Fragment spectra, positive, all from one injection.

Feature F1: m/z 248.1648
very strong: m/z 248.165 [C15H22NO2+ precursor]
medium: m/z 180.102 [C10H14NO2+ (C5H8 lost)]
weak: m/z 94.065 [C6H8N+ (C9H14O2 lost)] 111.044 [C6H7O2+ (C9H15N lost)] 114.055 [C5H8NO2+ (C10H14 lost)] 124.076 [C7H10NO+ (C8H12O lost)] 127.039 129.055 142.050 153.055 156.066 156.102 [C8H14NO2+ (C7H8 lost)] 157.050 160.076 [C10H10NO+ (C5H12O lost)] 174.076 180.137 195.102 198.112 216.087 220.133 [C13H18NO2+ (C2H4 lost)] 230.082 230.118
Result: Ion formula probably C15H22NO2+. A better scan would help confirm this. Estimated probability 0.89. It comes off at 1.8 min.

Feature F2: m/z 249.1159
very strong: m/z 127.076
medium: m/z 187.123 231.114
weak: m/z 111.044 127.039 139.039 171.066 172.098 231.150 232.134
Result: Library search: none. Formula candidates: C11H21O4S+ (44% of fragment height). Low-mass fragments fit 127.076 C7H11O2+. It comes off at 1.7 min.

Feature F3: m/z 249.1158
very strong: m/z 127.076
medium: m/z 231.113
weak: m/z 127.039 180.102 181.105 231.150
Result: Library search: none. Formula candidates: C11H21O4S+ (45% of fragment height). Low-mass fragments fit 127.076 C7H11O2+. It comes off at 1.9 min.

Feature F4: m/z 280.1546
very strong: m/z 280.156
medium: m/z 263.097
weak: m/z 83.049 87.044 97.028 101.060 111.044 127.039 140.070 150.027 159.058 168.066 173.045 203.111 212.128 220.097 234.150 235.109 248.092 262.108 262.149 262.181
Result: Ion formula probably C15H22NO4+. It comes off at 1.6 min.

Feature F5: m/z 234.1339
very strong: m/z 111.044 [C6H7O2+ (C4H13NO3 lost)] 142.087 [C7H12NO2+ (C3H8O3 lost)] 202.108 [C9H16NO4+ (CH4O lost)]
strong: m/z 83.049 [C5H7O+ (C5H13NO4 lost)] 98.060 [C5H8NO+ (C5H12O4 lost)] 99.044 [C5H7O2+ (C5H13NO3 lost)] 110.060 [C6H8NO+ (C4H12O4 lost)] 125.060 [C7H9O2+ (C3H11NO3 lost)] 128.071 [C6H10NO2+ (C4H10O3 lost)] 140.071 [C7H10NO2+ (C3H10O3 lost)] 152.071 [C8H10NO2+ (C2H10O3 lost)] 160.097 [C7H14NO3+ (C3H6O2 lost)] 170.081 [C8H12NO3+ (C2H8O2 lost)] 184.097 [C9H14NO3+ (CH6O2 lost)] 217.108 [C10H17O5+ (NH3 lost)]
medium: m/z 84.045 [C4H6NO+ (C6H14O4 lost)] 86.060 [C4H8NO+ (C6H12O4 lost)] 97.065 [C6H9O+ (C4H11NO4 lost)] 100.076 [C5H10NO+ (C5H10O4 lost)] 124.076 [C7H10NO+ (C3H10O4 lost)] 143.071 [C7H11O3+ (C3H9NO2 lost)] 173.081 [C8H13O4+ (C2H7NO lost)]
Result: [M+H]+ of C10H19NO5; a weak lead is N-(4-hydroxy-2,5-dimethoxy-6-methyloxan-3-yl)acetamide, COC1OC(C)C(OC)C(O)C1NC(C)=O or something close to it. Estimated probability 0.50. It comes off at 1.6 min.

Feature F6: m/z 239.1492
very strong: m/z 89.060 [C4H9O2+ (C6H14O4 lost)]
strong: m/z 133.086 [C6H13O3+ (C4H10O3 lost)]
medium: m/z 89.024 [C3H5O3+ (C7H18O3 lost)] 221.130
weak: m/z 87.044 99.044 101.060 111.044 129.055 139.039 151.097 177.113 179.083 207.077 221.095
Result: [M+H]+ of C10H22O6; best candidate, uncertain: pentaethylene glycol, OCCOCCOCCOCCOCCO. Estimated probability 0.52. It comes off at 1.9 min.
Structure candidates for C10H22O6 [M+H]+, most likely first: pentaethylene glycol, OCCOCCOCCOCCOCCO: 0.52; not listed: 0.48

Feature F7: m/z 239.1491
very strong: m/z 89.060 [C4H9O2+ from *CCOCCO]
strong: m/z 133.086 [C6H13O3+ from *CCOCCOCCO]
medium: m/z 89.023 [C3H5O3+ (C7H18O3 lost)] 111.044 [C6H7O2+ (C4H16O4 lost)] 139.039 144.066 221.096 221.129
weak: m/z 87.044 97.029 101.060 112.039 114.067 119.086 126.092 129.055 [C6H9O3+ (C4H14O3 lost)] 151.097 177.113 [C8H17O4+ from *CCOCCOCCOCCO] 179.083 191.049 194.082 222.114
Result: Likely pentaethylene glycol, OCCOCCOCCOCCOCCO (C10H22O6, [M+H]+). Class: Organooxygen compounds. Estimated probability 0.76. It comes off at 1.7 min.
Structure candidates for C10H22O6 [M+H]+, most likely first: pentaethylene glycol, OCCOCCOCCOCCOCCO: 0.76; not listed: 0.24

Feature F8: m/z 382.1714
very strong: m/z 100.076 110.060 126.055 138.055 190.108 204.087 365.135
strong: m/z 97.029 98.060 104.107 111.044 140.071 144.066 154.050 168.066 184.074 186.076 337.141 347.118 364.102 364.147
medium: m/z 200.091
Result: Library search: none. Formula candidates: C15H28NO10+ (71% of fragment height). Assuming C15H28NO10+: fragments: 204.087 C8H14NO5+, 200.091 C9H14NO4+, 190.108 C8H16NO4+, 186.076 C8H12NO4+, 168.066 C8H10NO3+, 154.050 C7H8NO3+, 111.044 C6H7O2+, 97.029 C5H5O2+. It comes off at 1.7 min.

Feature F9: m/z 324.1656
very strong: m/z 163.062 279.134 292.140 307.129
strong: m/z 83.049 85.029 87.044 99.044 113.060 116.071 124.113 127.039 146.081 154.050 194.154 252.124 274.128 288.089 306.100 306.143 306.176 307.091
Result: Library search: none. No confident formula. Precursor loses CH4O to 292.140. Low-mass fragments fit 146.081 C6H12NO3+, 124.113 C8H14N+, 116.071 C5H10NO2+, 113.060 C6H9O2+, 99.044 C5H7O2+, 87.044 C4H7O2+, 85.029 C4H5O2+, 83.049 C5H7O+. It comes off at 1.8 min.

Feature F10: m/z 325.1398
very strong: m/z 325.141 [C15H21N2O6+ precursor]
strong: m/z 307.130 [C15H19N2O5+ (H2O lost)]
medium: m/z 85.029 [C4H5O2+] 111.044 [C6H7O2+] 140.071 [C7H10NO2+ (C8H11NO4 lost)] 163.087 [C9H11N2O+ (C6H10O5 lost)] 168.066 [C8H10NO3+ (C7H11NO3 lost)] 247.108 [C13H15N2O3+ (C2H6O3 lost)] 261.123 [C14H17N2O3+ (CH2O2 + H2O lost)] 262.109 [C14H16NO4+ (CH5NO2 lost)] 263.139 [C14H19N2O3+ (CH2O3 lost)] 265.119 [C13H17N2O4+ (C2H4O2 lost)] 279.134 [C14H19N2O4+ (CH2O2 lost)] 280.121 289.118 [C15H17N2O4+ (2 H2O lost)] 290.103 [C15H16NO5+ (H2O + NH3 lost)] 293.114 [C14H17N2O5+ (CH4O lost)] 307.091 307.166 308.116
weak: m/z 110.060 [C6H8NO+] 275.102 [C14H15N2O4+ (CH6O2 lost)]
Result: Likely formula C15H20N2O6 ([M+H]+, ion C15H21N2O6+). Estimated probability 0.86. It comes off at 1.8 min.

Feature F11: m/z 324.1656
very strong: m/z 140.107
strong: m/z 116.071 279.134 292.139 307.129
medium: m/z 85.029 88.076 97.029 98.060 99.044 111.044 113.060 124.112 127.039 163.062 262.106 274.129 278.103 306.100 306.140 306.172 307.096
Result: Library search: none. No confident formula. Precursor loses CH4O to 292.139. Low-mass fragments fit 140.107 C8H14NO+, 124.112 C8H14N+, 116.071 C5H10NO2+, 113.060 C6H9O2+, 111.044 C6H7O2+, 99.044 C5H7O2+, 98.060 C5H8NO+, 97.029 C5H5O2+, 88.076 C4H10NO+, 85.029 C4H5O2+. It comes off at 1.6 min.

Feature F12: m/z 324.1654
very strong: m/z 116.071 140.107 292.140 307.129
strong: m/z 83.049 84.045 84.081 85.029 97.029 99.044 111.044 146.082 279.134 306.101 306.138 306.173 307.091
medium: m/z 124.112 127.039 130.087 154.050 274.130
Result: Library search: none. Formula candidates: C13H26NO8+ (71% of fragment height). Assuming C13H26NO8+: fragment formulas: 292.140 C12H22NO7+, 154.050 C7H8NO3+, 127.039 C6H7O3+, 111.044 C6H7O2+, 99.044 C5H7O2+, 97.029 C5H5O2+, 85.029 C4H5O2+, 83.049 C5H7O+. Precursor loses CH4O to 292.140. It comes off at 1.5 min.

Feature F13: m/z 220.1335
very strong: m/z 220.134 [C13H18NO2+ precursor]
strong: m/z 170.081
medium: m/z 83.049 [C5H7O+ (C8H11NO lost)] 84.045 [C4H6NO+ (C9H12O lost)] 110.060 [C6H8NO+ (C7H10O lost)] 111.044 [C6H7O2+ (C7H11N lost)] 126.055 [C6H8NO2+ (C7H10 lost)] 128.071 [C6H10NO2+ (C7H8 lost)] 188.092
weak: m/z 82.065 [C5H8N+ (C8H10O2 lost)] 86.060 [C4H8NO+ (C9H10O lost)] 97.029 [C5H5O2+ (C8H13N lost)] 98.060 [C5H8NO+ (C8H10O lost)] 99.044 [C5H7O2+ (C8H11N lost)] 113.060 [C6H9O2+ (C7H9N lost)] 114.055 [C5H8NO2+ (C8H10 lost)] 118.050 118.086 [C5H12NO2+ (C8H6 lost)] 152.071 [C8H10NO2+ (C5H8 lost)] 156.066 202.123 [C13H16NO+ (H2O lost)] 205.159
Result: Likely formula C13H17NO2 ([M+H]+, ion C13H18NO2+). Estimated probability 0.79. It comes off at 1.6 min.

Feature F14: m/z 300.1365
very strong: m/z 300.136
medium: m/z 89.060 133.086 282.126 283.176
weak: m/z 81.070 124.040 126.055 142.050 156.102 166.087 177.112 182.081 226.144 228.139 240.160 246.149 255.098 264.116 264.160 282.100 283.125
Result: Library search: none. Formula candidates: C14H23NO4P+ (67% of fragment height); C15H23ClNO3+ (79% of fragment height). If right, neutral C14H22NO4P, [M+H]+. Precursor loses H2O to 282.126. Low-mass fragments fit 166.087 C9H12NO2+, 133.086 C6H13O3+, 126.055 C6H8NO2+, 89.060 C4H9O2+. Commonly read as 133.086 (polyethylene glycol unit), 89.060 (polyethylene glycol unit), though other structures fit. It comes off at 1.7 min.

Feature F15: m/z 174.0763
very strong: m/z 132.066 [C5H10NO3+ (C2H2O lost)]
strong: m/z 100.039 [C4H6NO2+ (C3H6O2 lost)] 142.050 [C6H8NO3+ (CH4O lost)]
medium: m/z 96.045 [C5H6NO+ (C2H6O3 lost)] 114.055 [C5H8NO2+ (C2H4O2 lost)] 128.071 [C6H10NO2+ (CH2O2 lost)] 156.066 [C7H10NO3+ (H2O lost)] 174.076 [C7H12NO4+ precursor]
weak: m/z 82.029 86.060 [C4H8NO+ (C3H4O3 lost)] 88.076 115.075 118.050
Result: Likely formula C7H11NO4 ([M+H]+, ion C7H12NO4+). Estimated probability 0.90. It comes off at 1.6 min.

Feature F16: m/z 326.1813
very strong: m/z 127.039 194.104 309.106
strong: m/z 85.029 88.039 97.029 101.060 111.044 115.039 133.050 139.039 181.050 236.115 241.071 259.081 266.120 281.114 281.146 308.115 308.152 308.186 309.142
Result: Ion formula probably C13H28NO8+. This spectrum alone may not be enough to confirm it. It comes off at 1.9 min.

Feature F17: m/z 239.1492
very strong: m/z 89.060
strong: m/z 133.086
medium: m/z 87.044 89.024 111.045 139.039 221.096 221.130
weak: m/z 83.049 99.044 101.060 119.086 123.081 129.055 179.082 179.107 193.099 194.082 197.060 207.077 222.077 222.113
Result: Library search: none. Formula candidates: C10H23O6+ (60% of fragment height). Low-mass fragments fit 133.086 C6H13O3+, 89.060 C4H9O2+. Commonly read as 133.086 (polyethylene glycol unit), 89.060 (polyethylene glycol unit), though other structures fit. It comes off at 1.6 min.

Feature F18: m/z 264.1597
very strong: m/z 264.160 [C15H22NO3+ precursor]
medium: m/z 196.097 [C10H14NO3+ (C5H8 lost)]
weak: m/z 83.049 [C5H7O+ (C10H15NO2 lost)] 84.045 [C4H6NO+ (C11H16O2 lost)] 110.060 [C6H8NO+ (C9H14O2 lost)] 111.044 [C6H7O2+ (C9H15NO lost)] 126.055 [C6H8NO2+ (C9H14O lost)] 128.071 [C6H10NO2+ (C9H12O lost)] 138.055 [C7H8NO2+ (C8H14O lost)] 140.071 [C7H10NO2+ (C8H12O lost)] 168.066 [C8H10NO3+ (C7H12 lost)] 180.139 [C11H18NO+ (C4H4O2 lost)] 181.147 182.081 [C9H12NO3+ (C6H10 lost)] 200.092 214.107 218.118 [C13H16NO2+ (C2H6O lost)] 232.081 232.118 236.128 [C13H18NO3+ (C2H4 lost)] 246.113 246.150
Result: Ion formula probably C15H22NO3+. Estimated probability 0.81. It comes off at 1.8 min.

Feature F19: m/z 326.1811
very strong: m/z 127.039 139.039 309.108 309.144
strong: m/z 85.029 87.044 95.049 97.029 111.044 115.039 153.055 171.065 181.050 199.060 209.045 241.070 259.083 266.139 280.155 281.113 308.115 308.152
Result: Ion formula probably C13H28NO8+. This spectrum alone may not be enough to confirm it. It comes off at 1.7 min.

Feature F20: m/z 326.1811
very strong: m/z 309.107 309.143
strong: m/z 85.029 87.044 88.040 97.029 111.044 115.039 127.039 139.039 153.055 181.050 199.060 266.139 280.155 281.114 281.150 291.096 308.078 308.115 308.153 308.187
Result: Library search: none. No confident formula. Low-mass fragments fit 115.039 C5H7O3+, 111.044 C6H7O2+, 97.029 C5H5O2+, 88.040 C3H6NO2+, 87.044 C4H7O2+, 85.029 C4H5O2+. It comes off at 1.6 min.

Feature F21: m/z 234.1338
very strong: m/z 99.044 [C5H7O2+ (C5H13NO3 lost)] 128.071 [C6H10NO2+ (C4H10O3 lost)] 142.087 [C7H12NO2+ (C3H8O3 lost)] 202.108 [C9H16NO4+ (CH4O lost)]
strong: m/z 83.049 [C5H7O+ (C5H13NO4 lost)] 97.065 [C6H9O+ (C4H11NO4 lost)] 98.060 [C5H8NO+ (C5H12O4 lost)] 100.076 [C5H10NO+ (C5H10O4 lost)] 110.060 [C6H8NO+ (C4H12O4 lost)] 111.044 [C6H7O2+ (C4H13NO3 lost)] 124.076 [C7H10NO+ (C3H10O4 lost)] 125.060 [C7H9O2+ (C3H11NO3 lost)] 140.071 [C7H10NO2+ (C3H10O3 lost)] 152.071 [C8H10NO2+ (C2H10O3 lost)] 160.097 [C7H14NO3+ (C3H6O2 lost)] 170.081 [C8H12NO3+ (C2H8O2 lost)] 184.097 [C9H14NO3+ (CH6O2 lost)] 217.108 [C10H17O5+ (NH3 lost)]
medium: m/z 143.071 [C7H11O3+ (C3H9NO2 lost)] 155.070 [C8H11O3+ (C2H9NO2 lost)] 173.081 [C8H13O4+ (C2H7NO lost)] 199.097 [C10H15O4+ (H2O + NH3 lost)]
Result: [M+H]+ of C10H19NO5; a weak lead is N-(4-hydroxy-2,5-dimethoxy-6-methyloxan-3-yl)acetamide, COC1OC(C)C(OC)C(O)C1NC(C)=O or something close to it. Class: Organooxygen compounds. Estimated probability 0.51. It comes off at 1.7 min.

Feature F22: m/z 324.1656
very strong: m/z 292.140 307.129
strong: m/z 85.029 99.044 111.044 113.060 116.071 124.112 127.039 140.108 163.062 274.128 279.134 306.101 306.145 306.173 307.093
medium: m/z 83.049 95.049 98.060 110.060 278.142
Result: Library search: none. No confident formula. Precursor loses CH4O to 292.140. Low-mass fragments fit 140.108 C8H14NO+, 124.112 C8H14N+, 116.071 C5H10NO2+, 113.060 C6H9O2+, 111.044 C6H7O2+, 110.060 C6H8NO+, 99.044 C5H7O2+, 98.060 C5H8NO+, 95.049 C6H7O+, 85.029 C4H5O2+, 83.049 C5H7O+. It comes off at 1.8 min.

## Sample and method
Source given for the study: Ocean Environmental Samples
MS platform: Q Exactive
Sample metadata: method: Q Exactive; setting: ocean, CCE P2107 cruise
Dataset: 220420 CCEP2107JA EnvMetabOrbi
